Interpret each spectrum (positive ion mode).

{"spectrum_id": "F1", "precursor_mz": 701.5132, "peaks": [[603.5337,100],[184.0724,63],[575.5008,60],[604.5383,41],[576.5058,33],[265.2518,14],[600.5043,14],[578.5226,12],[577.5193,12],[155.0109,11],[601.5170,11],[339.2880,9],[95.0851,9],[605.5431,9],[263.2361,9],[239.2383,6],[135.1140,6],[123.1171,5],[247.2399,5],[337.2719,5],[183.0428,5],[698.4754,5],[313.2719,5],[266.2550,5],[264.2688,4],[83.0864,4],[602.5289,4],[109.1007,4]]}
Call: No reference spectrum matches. No confident formula. Losses from the precursor: H3PO4 to 603.5337. Low-mass fragments fit 123.1171 C9H15+, 95.0851 C7H11+. Observed at 631 s.

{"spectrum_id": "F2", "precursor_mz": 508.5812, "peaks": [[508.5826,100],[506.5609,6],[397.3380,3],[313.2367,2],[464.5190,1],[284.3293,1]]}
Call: Tentative composition C35H74N+. Observed at 636 s.

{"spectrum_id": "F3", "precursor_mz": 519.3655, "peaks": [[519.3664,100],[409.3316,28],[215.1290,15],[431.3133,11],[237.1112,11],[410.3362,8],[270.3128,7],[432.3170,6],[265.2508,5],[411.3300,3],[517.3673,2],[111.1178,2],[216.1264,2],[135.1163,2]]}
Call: Tentative composition C29H52NaO6+. Observed at 631 s.
Fragment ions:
135.1163 = C10H15+
237.1112 = C13H17O4+
409.3316 = C25H45O4+ loss of C4H7NaO2
519.3664 = C29H52NaO6+ (precursor)

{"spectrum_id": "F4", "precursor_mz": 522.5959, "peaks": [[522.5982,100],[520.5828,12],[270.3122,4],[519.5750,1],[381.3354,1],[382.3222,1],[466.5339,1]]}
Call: The ion is C36H76N+. Observed at 613 s.

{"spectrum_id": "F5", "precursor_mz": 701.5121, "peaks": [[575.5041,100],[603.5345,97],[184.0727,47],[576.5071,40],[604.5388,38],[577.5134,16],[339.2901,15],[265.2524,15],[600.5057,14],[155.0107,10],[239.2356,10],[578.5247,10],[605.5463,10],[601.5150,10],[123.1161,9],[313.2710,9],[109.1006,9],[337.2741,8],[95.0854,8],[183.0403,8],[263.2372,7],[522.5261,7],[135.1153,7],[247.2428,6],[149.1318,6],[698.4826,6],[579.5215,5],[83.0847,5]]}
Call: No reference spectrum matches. No confident formula. Losses from the precursor: H3PO4 to 603.5345. Low-mass fragments fit 149.1318 C11H17+, 123.1161 C9H15+, 109.1006 C8H13+, 95.0854 C7H11+. Observed at 635 s.

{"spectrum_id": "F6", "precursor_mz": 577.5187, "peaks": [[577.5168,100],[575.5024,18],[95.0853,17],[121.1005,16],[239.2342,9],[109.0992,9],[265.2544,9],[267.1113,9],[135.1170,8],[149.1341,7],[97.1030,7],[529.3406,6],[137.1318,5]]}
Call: The ion is C37H69O4+. A better scan would help confirm this. Observed at 576 s.

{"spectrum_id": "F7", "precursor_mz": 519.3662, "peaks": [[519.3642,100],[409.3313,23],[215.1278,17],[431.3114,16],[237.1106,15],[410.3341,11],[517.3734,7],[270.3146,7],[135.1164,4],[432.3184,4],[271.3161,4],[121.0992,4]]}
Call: Tentative composition C29H52NaO6+. Observed at 633 s.
Fragment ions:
135.1164 = C10H15+
215.1278 = C11H19O4+
237.1106 = C13H17O4+
409.3313 = C25H45O4+ loss of C4H7NaO2
431.3114 = C25H44NaO4+ loss of C4H8O2
519.3642 = C29H52NaO6+ (precursor)

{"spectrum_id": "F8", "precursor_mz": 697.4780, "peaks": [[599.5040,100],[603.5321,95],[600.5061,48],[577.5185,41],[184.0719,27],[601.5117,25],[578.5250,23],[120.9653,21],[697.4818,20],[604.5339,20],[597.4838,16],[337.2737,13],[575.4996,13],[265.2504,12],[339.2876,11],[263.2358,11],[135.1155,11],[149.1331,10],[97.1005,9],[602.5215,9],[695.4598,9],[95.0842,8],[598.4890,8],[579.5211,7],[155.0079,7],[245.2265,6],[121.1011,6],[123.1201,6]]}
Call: Tentative composition C37H71NaO8P+. Observed at 563 s.

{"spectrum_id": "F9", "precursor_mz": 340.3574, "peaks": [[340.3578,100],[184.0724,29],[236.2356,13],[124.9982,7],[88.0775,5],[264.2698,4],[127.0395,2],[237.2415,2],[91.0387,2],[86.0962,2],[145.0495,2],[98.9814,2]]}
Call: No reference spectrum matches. No confident formula. Low-mass fragments fit 91.0387 C3H7O3+, 86.0962 C5H12N+. Observed at 598 s.

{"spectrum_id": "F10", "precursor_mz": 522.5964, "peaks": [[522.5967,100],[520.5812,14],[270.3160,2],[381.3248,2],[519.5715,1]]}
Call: C36H76N+; most likely C36H75N as [M+H]+. No structure assigned. Observed at 612 s.

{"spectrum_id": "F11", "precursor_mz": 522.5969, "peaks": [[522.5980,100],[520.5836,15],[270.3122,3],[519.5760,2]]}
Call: The ion is C36H76N+. A better scan would help confirm this. Observed at 583 s.

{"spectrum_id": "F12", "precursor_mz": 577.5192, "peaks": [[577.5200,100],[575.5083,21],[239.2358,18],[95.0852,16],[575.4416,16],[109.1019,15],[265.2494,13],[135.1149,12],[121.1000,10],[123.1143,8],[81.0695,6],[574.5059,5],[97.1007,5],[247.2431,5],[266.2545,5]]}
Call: Tentative composition C37H69O4+. The call may need more than this one scan. Observed at 607 s.

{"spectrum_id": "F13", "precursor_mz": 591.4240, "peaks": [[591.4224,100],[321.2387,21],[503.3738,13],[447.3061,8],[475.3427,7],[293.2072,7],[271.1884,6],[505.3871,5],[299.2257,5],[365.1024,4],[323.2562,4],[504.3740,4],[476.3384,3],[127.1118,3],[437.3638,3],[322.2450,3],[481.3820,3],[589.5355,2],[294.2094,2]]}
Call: C33H60NaO7+; most likely C33H60O7 as [M+Na]+. No structure assigned. Confidence 0.72. Observed at 618 s.
Fragment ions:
127.1118 = C8H15O+
293.2072 = C16H30NaO3+
321.2387 = C18H34NaO3+
447.3061 = C25H44NaO5+ loss of C8H16O2
503.3738 = C31H51O5+ loss of C2H9NaO2
591.4224 = C33H60NaO7+ (precursor)

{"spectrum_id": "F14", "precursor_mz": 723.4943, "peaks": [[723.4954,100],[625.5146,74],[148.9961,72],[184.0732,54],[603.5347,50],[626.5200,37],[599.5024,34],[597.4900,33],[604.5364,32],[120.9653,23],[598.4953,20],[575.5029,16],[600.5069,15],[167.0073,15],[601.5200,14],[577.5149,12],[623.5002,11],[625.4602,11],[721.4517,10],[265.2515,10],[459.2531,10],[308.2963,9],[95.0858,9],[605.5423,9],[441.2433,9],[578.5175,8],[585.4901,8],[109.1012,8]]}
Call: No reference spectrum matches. No confident formula. Losses from the precursor: H3PO4 to 625.5146. Low-mass fragments fit 109.1012 C8H13+, 95.0858 C7H11+. Observed at 627 s.

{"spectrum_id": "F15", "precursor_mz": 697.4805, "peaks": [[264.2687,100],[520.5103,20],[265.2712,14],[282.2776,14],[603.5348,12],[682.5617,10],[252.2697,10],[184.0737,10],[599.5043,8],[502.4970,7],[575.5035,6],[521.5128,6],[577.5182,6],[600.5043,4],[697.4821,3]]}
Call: The ion is C39H70O8P+. A better scan would help confirm this. Some main peaks are unassigned, so the spectrum may be mixed. Observed at 626 s.

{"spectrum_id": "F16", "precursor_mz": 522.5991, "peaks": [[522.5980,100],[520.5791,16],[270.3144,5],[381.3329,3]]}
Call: C36H76N+; most likely C36H75N as [M+H]+. No structure assigned. Observed at 581 s.

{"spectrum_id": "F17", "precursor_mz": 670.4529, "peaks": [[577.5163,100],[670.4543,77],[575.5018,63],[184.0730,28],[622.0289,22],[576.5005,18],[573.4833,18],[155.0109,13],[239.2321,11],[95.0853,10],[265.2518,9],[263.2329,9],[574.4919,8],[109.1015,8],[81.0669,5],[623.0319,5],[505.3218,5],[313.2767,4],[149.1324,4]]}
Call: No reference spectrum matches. No confident formula. Low-mass fragments fit 109.1015 C8H13+, 95.0853 C7H11+. Observed at 558 s.

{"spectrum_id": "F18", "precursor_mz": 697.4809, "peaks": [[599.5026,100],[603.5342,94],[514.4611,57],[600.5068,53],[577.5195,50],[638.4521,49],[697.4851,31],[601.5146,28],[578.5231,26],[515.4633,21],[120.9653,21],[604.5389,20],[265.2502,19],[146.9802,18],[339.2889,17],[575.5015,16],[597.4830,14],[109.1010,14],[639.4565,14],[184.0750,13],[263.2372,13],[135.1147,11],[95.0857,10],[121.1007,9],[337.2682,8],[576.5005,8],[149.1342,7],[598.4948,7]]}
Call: Tentative composition C37H71NaO8P+. Observed at 592 s.

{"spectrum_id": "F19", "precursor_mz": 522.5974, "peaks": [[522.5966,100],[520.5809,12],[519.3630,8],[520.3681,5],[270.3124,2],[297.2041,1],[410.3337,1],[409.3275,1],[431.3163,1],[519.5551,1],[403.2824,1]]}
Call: The ion is C36H76N+. Observed at 630 s.

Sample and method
Source given for the study: food metagenome
Acquired on: maXis
Method: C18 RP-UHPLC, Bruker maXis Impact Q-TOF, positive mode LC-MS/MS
Material: food and beverage
Extract: ethanol
Dataset: Global Foodomics dataset 3500
